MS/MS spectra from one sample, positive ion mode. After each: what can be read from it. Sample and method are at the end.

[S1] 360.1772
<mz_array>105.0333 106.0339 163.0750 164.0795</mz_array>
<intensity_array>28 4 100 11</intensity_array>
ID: Likely Di(propylene glycol) dibenzoate, CC(COCC(C)OC(=O)c1ccccc1)OC(=O)c1ccccc1 or a close isomer (C20H22O5, [M+NH4]+). (p = 0.83). It comes off at 549 s.
Candidates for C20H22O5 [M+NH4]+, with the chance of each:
  0.34 Di(propylene glycol) dibenzoate, CC(COCC(C)OC(=O)c1ccccc1)OC(=O)c1ccccc1
  0.14 2-(2-benzoyloxypropoxy)propyl benzoate, CC(COC(=O)c1ccccc1)OCC(C)OC(=O)c1ccccc1
  0.06 2-(1-benzoyloxypropan-2-yloxy)propyl benzoate, CC(COC(=O)c1ccccc1)OC(C)COC(=O)c1ccccc1
  0.04 3-(3-benzoyloxypropoxy)propyl benzoate, O=C(OCCCOCCCOC(=O)c1ccccc1)c1ccccc1
  0.42 not listed
Assigned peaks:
  m/z 163.0750 C10H11O2+ loss of C10H15NO3
  m/z 105.0333 C7H5O+

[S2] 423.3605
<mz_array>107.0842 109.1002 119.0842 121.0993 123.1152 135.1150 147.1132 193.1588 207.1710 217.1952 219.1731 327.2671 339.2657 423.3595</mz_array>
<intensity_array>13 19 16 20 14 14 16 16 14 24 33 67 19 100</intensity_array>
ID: Likely formula C30H46O ([M+H]+, ion C30H47O+). (p = 0.81). It comes off at 507 s.
Assigned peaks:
  m/z 423.3595 C30H47O+ precursor
  m/z 339.2657 C24H35O+ loss of C6H12
  m/z 327.2671 C23H35O+ loss of C7H12
  m/z 219.1731 C15H23O+
  m/z 217.1952 C16H25+
  m/z 207.1710 C14H23O+
  m/z 193.1588 C13H21O+
  m/z 135.1150 C10H15+
  m/z 123.1152 C9H15+
  m/z 121.0993 C9H13+
  m/z 119.0842 C9H11+
  m/z 109.1002 C8H13+
  m/z 107.0842 C8H11+

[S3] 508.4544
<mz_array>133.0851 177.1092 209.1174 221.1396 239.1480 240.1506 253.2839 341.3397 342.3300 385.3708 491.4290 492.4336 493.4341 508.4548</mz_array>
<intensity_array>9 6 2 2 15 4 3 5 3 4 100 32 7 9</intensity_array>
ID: [M+NH4]+ of C28H58O6; a weak lead is 2-[2-[2-[2-(2-octadecoxyethoxy)ethoxy]ethoxy]ethoxy]ethanol, CCCCCCCCCCCCCCCCCCOCCOCCOCCOCCOCCO or something close to it. Class: Organooxygen compounds. This scan alone may not settle the call. (p = 0.50). It comes off at 518 s.
Candidates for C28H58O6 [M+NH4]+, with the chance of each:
  0.36 2-[2-[2-[2-(2-octadecoxyethoxy)ethoxy]ethoxy]ethoxy]ethanol, CCCCCCCCCCCCCCCCCCOCCOCCOCCOCCOCCO
  0.64 not listed
Assigned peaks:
  m/z 508.4548 C28H62NO6+ precursor
  m/z 491.4290 C28H59O6+ loss of NH3
  m/z 239.1480 C10H23O6+

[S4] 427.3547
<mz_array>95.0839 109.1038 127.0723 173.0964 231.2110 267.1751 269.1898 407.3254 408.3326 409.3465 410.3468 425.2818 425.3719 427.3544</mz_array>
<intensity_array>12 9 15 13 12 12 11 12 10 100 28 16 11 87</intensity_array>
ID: Tentative composition C29H47O2+. This scan alone may not settle the call. (p = 0.83). It comes off at 528 s.
Assigned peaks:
  m/z 427.3544 C29H47O2+ precursor
  m/z 409.3465 C29H45O+ loss of H2O
  m/z 269.1898 C19H25O+ loss of C10H22O
  m/z 231.2110 C17H27+ loss of C12H20O2
  m/z 173.0964 C12H13O+
  m/z 95.0839 C7H11+

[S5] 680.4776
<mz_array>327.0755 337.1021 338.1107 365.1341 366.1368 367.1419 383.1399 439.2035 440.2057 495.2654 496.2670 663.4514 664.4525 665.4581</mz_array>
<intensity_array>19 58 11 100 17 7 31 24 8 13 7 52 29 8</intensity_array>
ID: Tentative composition C42H67NO4P+. The call may need more than this one scan. It comes off at 535 s.

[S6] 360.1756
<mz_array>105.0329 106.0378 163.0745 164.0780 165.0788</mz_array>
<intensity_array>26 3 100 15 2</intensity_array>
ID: Likely Di(propylene glycol) dibenzoate, CC(COCC(C)OC(=O)c1ccccc1)OC(=O)c1ccccc1 or a close isomer (C20H22O5, [M+NH4]+). Class: Benzene and substituted derivatives. (p = 0.83). It comes off at 565 s.
Candidates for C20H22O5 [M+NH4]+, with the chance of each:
  0.34 Di(propylene glycol) dibenzoate, CC(COCC(C)OC(=O)c1ccccc1)OC(=O)c1ccccc1
  0.14 2-(2-benzoyloxypropoxy)propyl benzoate, CC(COC(=O)c1ccccc1)OCC(C)OC(=O)c1ccccc1
  0.06 2-(1-benzoyloxypropan-2-yloxy)propyl benzoate, CC(COC(=O)c1ccccc1)OC(C)COC(=O)c1ccccc1
  0.04 3-(3-benzoyloxypropoxy)propyl benzoate, O=C(OCCCOCCCOC(=O)c1ccccc1)c1ccccc1
  0.42 not listed
Assigned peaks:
  m/z 163.0745 C10H11O2+ loss of C10H15NO3
  m/z 105.0329 C7H5O+

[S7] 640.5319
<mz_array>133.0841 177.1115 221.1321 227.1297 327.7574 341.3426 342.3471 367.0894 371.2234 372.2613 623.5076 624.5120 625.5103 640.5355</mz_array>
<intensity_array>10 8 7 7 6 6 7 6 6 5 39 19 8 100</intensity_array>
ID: [M+NH4]+ of C34H70O9; a weak lead is CCCCCCCCCCCCCCCCCCOCCOCCOCCOCCOCCOCCOCCOCCO or something close to it. This scan alone may not settle the call. (p = 0.65). It comes off at 515 s.
Candidates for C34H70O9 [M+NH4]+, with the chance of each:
  0.65 CCCCCCCCCCCCCCCCCCOCCOCCOCCOCCOCCOCCOCCOCCO
  0.35 not listed
Assigned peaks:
  m/z 640.5355 C34H74NO9+ precursor
  m/z 623.5076 C34H71O9+ loss of NH3
  m/z 371.2234 C16H35O9+
  m/z 341.3426 C22H45O2+
  m/z 221.1321 C17H17+

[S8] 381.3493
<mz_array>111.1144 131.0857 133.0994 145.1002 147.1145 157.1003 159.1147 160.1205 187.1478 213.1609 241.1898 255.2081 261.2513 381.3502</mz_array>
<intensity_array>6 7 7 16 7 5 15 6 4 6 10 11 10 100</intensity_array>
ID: Tentative composition C28H45+. (p = 0.82). It comes off at 492 s.
Assigned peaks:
  m/z 381.3502 C28H45+ precursor
  m/z 255.2081 C19H27+ loss of C9H18
  m/z 213.1609 C16H21+ loss of C12H24
  m/z 187.1478 C14H19+ loss of C14H26
  m/z 159.1147 C12H15+
  m/z 157.1003 C12H13+
  m/z 147.1145 C11H15+
  m/z 145.1002 C11H13+
  m/z 133.0994 C10H13+
  m/z 131.0857 C10H11+
  m/z 111.1144 C8H15+

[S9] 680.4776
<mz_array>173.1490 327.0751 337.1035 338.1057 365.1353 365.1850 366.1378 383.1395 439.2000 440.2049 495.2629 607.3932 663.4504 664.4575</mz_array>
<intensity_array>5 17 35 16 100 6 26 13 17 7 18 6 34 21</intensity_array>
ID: Tentative composition C42H67NO4P+. The call may need more than this one scan. It comes off at 534 s.

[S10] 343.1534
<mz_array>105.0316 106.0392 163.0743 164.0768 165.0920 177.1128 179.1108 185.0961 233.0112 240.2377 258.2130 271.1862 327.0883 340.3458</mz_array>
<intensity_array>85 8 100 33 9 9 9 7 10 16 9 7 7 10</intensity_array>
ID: [M+H]+ of C20H22O5, probably Di(propylene glycol) dibenzoate, CC(COCC(C)OC(=O)c1ccccc1)OC(=O)c1ccccc1. This scan alone may not settle the call. (p = 0.74). It comes off at 539 s.
Candidates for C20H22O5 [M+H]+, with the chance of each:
  0.74 Di(propylene glycol) dibenzoate, CC(COCC(C)OC(=O)c1ccccc1)OC(=O)c1ccccc1
  0.26 not listed
Assigned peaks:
  m/z 185.0961 C13H13O+ loss of C7H10O4
  m/z 165.0920 C10H13O2+ loss of C10H10O3
  m/z 163.0743 C10H11O2+ loss of C10H12O3
  m/z 105.0316 C7H5O+ benzoyl

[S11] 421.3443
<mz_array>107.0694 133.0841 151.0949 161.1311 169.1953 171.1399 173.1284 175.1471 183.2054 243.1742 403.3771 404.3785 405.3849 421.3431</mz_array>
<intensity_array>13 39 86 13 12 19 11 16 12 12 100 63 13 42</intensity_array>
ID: Tentative composition C30H45O+. This scan alone may not settle the call. Much of the strong signal is not assigned to this ion. It comes off at 520 s.

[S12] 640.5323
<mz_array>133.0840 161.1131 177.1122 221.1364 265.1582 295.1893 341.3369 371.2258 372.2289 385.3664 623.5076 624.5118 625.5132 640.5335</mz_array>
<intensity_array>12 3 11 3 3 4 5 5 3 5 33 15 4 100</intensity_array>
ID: [M+NH4]+ of C34H70O9; a weak lead is CCCCCCCCCCCCCCCCCCOCCOCCOCCOCCOCCOCCOCCOCCO or something close to it. This scan alone may not settle the call. (p = 0.63). It comes off at 514 s.
Candidates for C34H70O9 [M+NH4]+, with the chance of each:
  0.63 CCCCCCCCCCCCCCCCCCOCCOCCOCCOCCOCCOCCOCCOCCO
  0.37 not listed
Assigned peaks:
  m/z 640.5335 C34H74NO9+ precursor
  m/z 623.5076 C34H71O9+ loss of NH3
  m/z 371.2258 C16H35O9+
  m/z 341.3369 C22H45O2+
  m/z 295.1893 C17H27O4+

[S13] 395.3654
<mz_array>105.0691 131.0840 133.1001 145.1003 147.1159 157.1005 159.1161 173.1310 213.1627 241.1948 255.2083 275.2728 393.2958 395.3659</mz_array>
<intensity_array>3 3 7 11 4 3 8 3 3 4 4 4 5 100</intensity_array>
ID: Tentative composition C29H47+. Class: Steroids and steroid derivatives. (p = 0.88). It comes off at 508 s.
Candidates, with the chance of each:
  0.19 Ikshusterol, CCC(CCC(C)C1CCC2C3C(O)C=C4CC(O)CCC4(C)C3CCC12C)C(C)C as [M+H-2H2O]+
  0.04 Stigmast-4-ene-3,6-diol, CCC(CCC(C)C1CCC2C3CC(O)C4=CC(O)CCC4(C)C3CCC12C)C(C)C as [M+H-2H2O]+
  0.04 CCC(CCC(C)C1CCC2C3C=CC4=CC=CCC4(C)C3CCC12C)C(C)C as [M+H]+
  0.73 not listed
Assigned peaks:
  m/z 395.3659 C29H47+ precursor
  m/z 275.2728 C20H35+ loss of C9H12
  m/z 255.2083 C19H27+ loss of C10H20
  m/z 241.1948 C18H25+ loss of C11H22
  m/z 213.1627 C16H21+ loss of C13H26
  m/z 173.1310 C13H17+
  m/z 159.1161 C12H15+
  m/z 157.1005 C12H13+
  m/z 147.1159 C11H15+
  m/z 145.1003 C11H13+
  m/z 133.1001 C10H13+
  m/z 131.0840 C10H11+
  m/z 105.0691 C8H9+

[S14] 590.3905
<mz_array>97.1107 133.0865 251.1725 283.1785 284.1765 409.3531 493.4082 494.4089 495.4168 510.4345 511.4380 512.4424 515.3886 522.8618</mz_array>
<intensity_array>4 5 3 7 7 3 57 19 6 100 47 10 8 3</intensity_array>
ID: Tentative composition C27H60NO10S+. It comes off at 491 s.

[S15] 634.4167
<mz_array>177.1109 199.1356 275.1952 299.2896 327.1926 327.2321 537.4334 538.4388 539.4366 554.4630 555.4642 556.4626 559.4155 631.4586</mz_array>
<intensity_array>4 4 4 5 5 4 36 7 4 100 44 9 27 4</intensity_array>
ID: Likely formula C29H60O11S ([M+NH4]+, ion C29H64NO11S+). It comes off at 496 s.

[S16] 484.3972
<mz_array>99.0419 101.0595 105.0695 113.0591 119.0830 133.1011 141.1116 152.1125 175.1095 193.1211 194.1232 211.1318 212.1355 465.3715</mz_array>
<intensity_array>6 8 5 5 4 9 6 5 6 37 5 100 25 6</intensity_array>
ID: Tentative composition C28H54NO5+. (p = 0.69). It comes off at 506 s.
Assigned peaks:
  m/z 211.1318 C12H19O3+
  m/z 193.1211 C12H17O2+
  m/z 175.1095 C12H15O+
  m/z 133.1011 C10H13+
  m/z 119.0830 C9H11+
  m/z 113.0591 C6H9O2+
  m/z 105.0695 C8H9+
  m/z 101.0595 C5H9O2+
  m/z 99.0419 C5H7O2+

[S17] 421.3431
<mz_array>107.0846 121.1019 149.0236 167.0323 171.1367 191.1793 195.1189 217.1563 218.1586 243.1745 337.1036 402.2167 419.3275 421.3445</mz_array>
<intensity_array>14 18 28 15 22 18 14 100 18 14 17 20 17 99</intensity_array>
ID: Tentative composition C30H45O+. This scan alone may not settle the call. It comes off at 527 s.

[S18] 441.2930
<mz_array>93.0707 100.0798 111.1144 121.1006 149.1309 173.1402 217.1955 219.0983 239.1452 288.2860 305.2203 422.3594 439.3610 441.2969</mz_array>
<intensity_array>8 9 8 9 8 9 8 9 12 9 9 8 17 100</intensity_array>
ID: Tentative composition C26H42NaO4+. This ion alone may not settle the call. It comes off at 528 s.

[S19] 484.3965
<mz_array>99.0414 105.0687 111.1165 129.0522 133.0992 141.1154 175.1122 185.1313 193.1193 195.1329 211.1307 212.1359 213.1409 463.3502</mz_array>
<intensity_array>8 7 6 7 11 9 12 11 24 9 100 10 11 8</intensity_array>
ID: Tentative composition C28H54NO5+. This scan alone may not settle the call. (p = 0.76). It comes off at 507 s.
Assigned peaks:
  m/z 211.1307 C12H19O3+
  m/z 193.1193 C12H17O2+
  m/z 185.1313 C14H17+
  m/z 175.1122 C12H15O+
  m/z 133.0992 C10H13+
  m/z 129.0522 C6H9O3+
  m/z 111.1165 C8H15+
  m/z 105.0687 C8H9+

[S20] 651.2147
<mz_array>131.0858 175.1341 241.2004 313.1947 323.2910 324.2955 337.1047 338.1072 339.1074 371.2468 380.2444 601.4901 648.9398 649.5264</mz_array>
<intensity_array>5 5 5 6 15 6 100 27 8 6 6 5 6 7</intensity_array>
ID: Tentative composition C36H36NaO10+. This scan alone may not settle the call. (p = 0.82). It comes off at 551 s.
Assigned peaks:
  m/z 131.0858 C10H11+

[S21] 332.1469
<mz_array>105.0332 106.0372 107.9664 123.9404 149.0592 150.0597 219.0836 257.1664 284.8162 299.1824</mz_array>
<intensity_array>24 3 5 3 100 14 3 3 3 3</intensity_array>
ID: Likely Diethylene glycol dibenzoate, O=C(OCCOCCOC(=O)c1ccccc1)c1ccccc1 or a close isomer (C18H18O5, [M+NH4]+). Class: Benzene and substituted derivatives. (p = 0.88). It comes off at 580 s.
Candidates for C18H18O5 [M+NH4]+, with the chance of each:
  0.48 Diethylene glycol dibenzoate, O=C(OCCOCCOC(=O)c1ccccc1)c1ccccc1
  0.52 not listed
Assigned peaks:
  m/z 149.0592 C9H9O2+ loss of C9H13NO3
  m/z 105.0332 C7H5O+

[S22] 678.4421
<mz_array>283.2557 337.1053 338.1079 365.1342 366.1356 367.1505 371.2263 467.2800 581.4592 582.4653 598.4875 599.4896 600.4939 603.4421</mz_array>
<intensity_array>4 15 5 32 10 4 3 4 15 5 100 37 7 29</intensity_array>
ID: Tentative composition C31H68NO12S+. This ion alone may not settle the call. It comes off at 497 s.

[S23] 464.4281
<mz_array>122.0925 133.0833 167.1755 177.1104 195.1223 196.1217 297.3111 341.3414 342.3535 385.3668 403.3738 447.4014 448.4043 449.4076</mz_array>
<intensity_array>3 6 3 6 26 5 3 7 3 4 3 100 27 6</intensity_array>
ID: [M+NH4]+ of C26H54O5; a weak lead is 2-[2-[2-(2-octadecoxyethoxy)ethoxy]ethoxy]ethanol, CCCCCCCCCCCCCCCCCCOCCOCCOCCOCCO or something close to it. (p = 0.60). It comes off at 519 s.
Candidates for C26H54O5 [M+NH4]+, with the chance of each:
  0.60 2-[2-[2-(2-octadecoxyethoxy)ethoxy]ethoxy]ethanol, CCCCCCCCCCCCCCCCCCOCCOCCOCCOCCO
  0.40 not listed
Assigned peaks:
  m/z 447.4014 C26H55O5+ loss of NH3
  m/z 195.1223 C8H19O5+

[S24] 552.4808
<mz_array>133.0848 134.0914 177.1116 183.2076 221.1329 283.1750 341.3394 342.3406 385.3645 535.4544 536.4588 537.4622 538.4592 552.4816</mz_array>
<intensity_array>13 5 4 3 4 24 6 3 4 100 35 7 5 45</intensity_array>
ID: Likely formula C30H62O7 ([M+NH4]+, ion C30H66NO7+). Class: Organooxygen compounds. This scan alone may not settle the call. (p = 0.87). It comes off at 517 s.
Candidates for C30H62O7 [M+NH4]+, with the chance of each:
  0.39 CCCCCCCCCCCCCCCCCCOCCOCCOCCOCCOCCOCCO
  0.61 not listed
Assigned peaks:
  m/z 552.4816 C30H66NO7+ precursor
  m/z 535.4544 C30H63O7+ loss of NH3
  m/z 283.1750 C12H27O7+

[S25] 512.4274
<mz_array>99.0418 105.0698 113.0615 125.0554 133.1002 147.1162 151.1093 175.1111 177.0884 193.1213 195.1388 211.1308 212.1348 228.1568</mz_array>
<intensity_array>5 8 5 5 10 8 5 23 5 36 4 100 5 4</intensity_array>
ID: Tentative composition C30H58NO5+. (p = 0.55). It comes off at 537 s.
Assigned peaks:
  m/z 228.1568 C12H22NO3+
  m/z 211.1308 C12H19O3+
  m/z 193.1213 C12H17O2+
  m/z 177.0884 C11H13O2+
  m/z 175.1111 C12H15O+
  m/z 151.1093 C10H15O+
  m/z 147.1162 C11H15+
  m/z 133.1002 C10H13+
  m/z 105.0698 C8H9+
  m/z 99.0418 C5H7O2+

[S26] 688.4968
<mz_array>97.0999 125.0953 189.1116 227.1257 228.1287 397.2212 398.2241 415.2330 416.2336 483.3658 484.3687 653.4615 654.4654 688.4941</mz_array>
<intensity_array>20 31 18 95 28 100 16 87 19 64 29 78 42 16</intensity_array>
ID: The ion is C37H70NO10+. Class: Glycerolipids. (p = 0.96). It comes off at 495 s.
Assigned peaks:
  m/z 688.4941 C37H70NO10+ precursor
  m/z 653.4615 C37H65O9+ loss of H2O + NH3
  m/z 483.3658 C28H51O6+
  m/z 415.2330 C21H35O8+
  m/z 227.1257 C12H19O4+
  m/z 189.1116 C9H17O4+
  m/z 125.0953 C8H13O+
  m/z 97.0999 C7H13+

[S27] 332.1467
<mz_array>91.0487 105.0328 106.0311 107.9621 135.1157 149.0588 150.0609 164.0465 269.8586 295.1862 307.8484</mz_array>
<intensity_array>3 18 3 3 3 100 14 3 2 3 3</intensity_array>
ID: Likely Diethylene glycol dibenzoate, O=C(OCCOCCOC(=O)c1ccccc1)c1ccccc1 or a close isomer (C18H18O5, [M+NH4]+). Class: Benzene and substituted derivatives. (p = 0.88). It comes off at 587 s.
Candidates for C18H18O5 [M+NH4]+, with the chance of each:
  0.48 Diethylene glycol dibenzoate, O=C(OCCOCCOC(=O)c1ccccc1)c1ccccc1
  0.52 not listed
Assigned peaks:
  m/z 149.0588 C9H9O2+ loss of C9H13NO3
  m/z 105.0328 C7H5O+

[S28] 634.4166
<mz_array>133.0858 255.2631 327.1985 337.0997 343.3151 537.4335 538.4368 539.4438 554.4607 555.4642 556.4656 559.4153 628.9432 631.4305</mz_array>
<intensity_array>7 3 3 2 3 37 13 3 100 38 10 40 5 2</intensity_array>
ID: Likely formula C29H60O11S ([M+NH4]+, ion C29H64NO11S+). It comes off at 494 s.

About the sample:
Source: Homo sapiens
Mass spectrometer: maXis
Study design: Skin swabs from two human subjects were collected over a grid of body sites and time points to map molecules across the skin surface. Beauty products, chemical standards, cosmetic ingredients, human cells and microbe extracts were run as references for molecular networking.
This injection: material: skin swab
Dataset: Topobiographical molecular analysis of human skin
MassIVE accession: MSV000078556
